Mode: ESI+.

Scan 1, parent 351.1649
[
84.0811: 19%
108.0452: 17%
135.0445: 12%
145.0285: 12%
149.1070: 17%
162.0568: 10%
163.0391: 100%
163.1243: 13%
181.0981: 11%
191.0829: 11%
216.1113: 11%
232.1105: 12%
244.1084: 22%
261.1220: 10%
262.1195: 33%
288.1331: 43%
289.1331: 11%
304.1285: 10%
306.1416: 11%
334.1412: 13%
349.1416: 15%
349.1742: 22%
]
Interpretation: Best ion formula, uncertain: C16H23N4O5+. A better scan would help confirm this. It comes off at 61 s.

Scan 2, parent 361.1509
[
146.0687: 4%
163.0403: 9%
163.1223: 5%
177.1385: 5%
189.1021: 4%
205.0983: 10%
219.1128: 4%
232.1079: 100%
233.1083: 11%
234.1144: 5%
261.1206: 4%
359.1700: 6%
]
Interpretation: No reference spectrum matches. Tentative formulas, best first: C17H21N4O5+ (score 0.33, explains 92%). Neutral losses: C5H7NO3 to 232.1079. It comes off at 90 s.

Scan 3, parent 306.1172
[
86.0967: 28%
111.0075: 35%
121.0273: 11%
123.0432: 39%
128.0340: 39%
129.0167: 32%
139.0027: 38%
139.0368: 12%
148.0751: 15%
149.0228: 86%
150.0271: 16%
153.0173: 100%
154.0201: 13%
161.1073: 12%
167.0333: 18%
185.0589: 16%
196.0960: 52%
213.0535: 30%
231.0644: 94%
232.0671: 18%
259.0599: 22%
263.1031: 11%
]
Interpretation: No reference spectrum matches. Formula: undetermined. Fragments with one fitting formula: 86.0967 C5H12N+. It comes off at 143 s.

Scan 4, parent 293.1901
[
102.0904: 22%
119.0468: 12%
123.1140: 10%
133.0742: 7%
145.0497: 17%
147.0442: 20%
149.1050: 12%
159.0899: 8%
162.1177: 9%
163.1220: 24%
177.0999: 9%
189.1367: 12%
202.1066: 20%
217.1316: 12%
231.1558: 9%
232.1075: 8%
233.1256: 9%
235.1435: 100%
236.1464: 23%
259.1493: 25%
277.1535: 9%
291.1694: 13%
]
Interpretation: Best ion formula, uncertain: C21H25O+. Possibly formed in the source. Some main peaks are unassigned, so the spectrum may be mixed. It comes off at 160 s.

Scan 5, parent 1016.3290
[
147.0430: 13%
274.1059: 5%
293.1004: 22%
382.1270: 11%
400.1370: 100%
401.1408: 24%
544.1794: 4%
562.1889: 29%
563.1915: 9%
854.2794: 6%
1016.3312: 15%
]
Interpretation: Best ion formula, uncertain: C48H58NO23+. Likely class: Flavonoids. It comes off at 183 s.

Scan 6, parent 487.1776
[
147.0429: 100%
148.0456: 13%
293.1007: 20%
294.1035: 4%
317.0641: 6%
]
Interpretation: Main product ions: 293.1007 C15H17O6+, 147.0429 C9H7O2+. C22H31O12+; most likely C22H30O12 as [M+H]+. No structure assigned. It comes off at 202 s.

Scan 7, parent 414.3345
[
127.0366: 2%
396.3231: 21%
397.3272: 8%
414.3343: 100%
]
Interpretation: Composition C27H44NO2+; not identified further. A better scan would help confirm this. It comes off at 218 s.
Chance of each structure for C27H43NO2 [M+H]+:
  0.22 CC1CCC2N(C1)CC1C3CC4C(CC=C5CC(O)CCC54C)C3CCC1C2(C)O
  0.08 CC1CCC2C(C)C3CC(O)C4=C5CCC6CC(O)CCC6(C)C5CC4C3CN2C1
  0.04 CC1CCC2C(C)C3CCC4=C5CCC6CC(O)CC(O)C6(C)C5CC4C3CN2C1
  0.66 something else

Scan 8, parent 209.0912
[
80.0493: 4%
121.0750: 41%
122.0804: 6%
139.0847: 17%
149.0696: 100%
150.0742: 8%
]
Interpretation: Fragments: 149.0696 C8H9N2O+, 139.0847 C7H11N2O+, 121.0750 C7H9N2+, 80.0493 C5H6N+. C10H13N2O3+; most likely C10H12N2O3 as [M+H]+. No structure assigned. It comes off at 240 s.

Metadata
Species: Solanum tuberosum
Instrument: maXis
Preparation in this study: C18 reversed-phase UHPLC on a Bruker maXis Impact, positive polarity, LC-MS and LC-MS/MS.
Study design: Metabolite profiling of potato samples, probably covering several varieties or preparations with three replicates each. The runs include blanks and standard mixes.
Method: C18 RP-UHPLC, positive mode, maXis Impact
Data set: Food potato 2018
